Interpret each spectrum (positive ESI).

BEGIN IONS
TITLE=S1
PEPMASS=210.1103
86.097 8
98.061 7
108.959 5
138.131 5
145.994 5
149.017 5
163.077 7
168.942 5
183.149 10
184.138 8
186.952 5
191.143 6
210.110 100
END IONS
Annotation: The ion is C9H17NNaO3+. This ion alone may not settle the call. Elutes at 177 s.

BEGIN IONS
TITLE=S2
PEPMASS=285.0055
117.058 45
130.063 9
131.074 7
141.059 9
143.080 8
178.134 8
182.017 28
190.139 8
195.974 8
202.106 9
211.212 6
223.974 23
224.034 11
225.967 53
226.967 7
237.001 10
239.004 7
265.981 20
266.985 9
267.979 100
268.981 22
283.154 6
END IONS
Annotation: Precursor loses NH3 to 267.979. No formula scored well. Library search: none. Elutes at 179 s.

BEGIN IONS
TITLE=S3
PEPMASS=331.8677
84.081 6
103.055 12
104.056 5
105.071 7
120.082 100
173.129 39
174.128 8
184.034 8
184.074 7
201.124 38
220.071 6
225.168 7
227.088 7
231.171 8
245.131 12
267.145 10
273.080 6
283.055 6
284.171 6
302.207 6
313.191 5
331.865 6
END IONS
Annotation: Small ions: 84.081 C5H10N+. No formula scored well. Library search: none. Elutes at 183 s.

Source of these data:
Species: Homo sapiens
Acquired on: maXis 4G
Preparation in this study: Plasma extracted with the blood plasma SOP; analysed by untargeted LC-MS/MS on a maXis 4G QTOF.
Clinical group: healthy
Material: blood plasma
Project: Nobel twin study blood plasma
MassIVE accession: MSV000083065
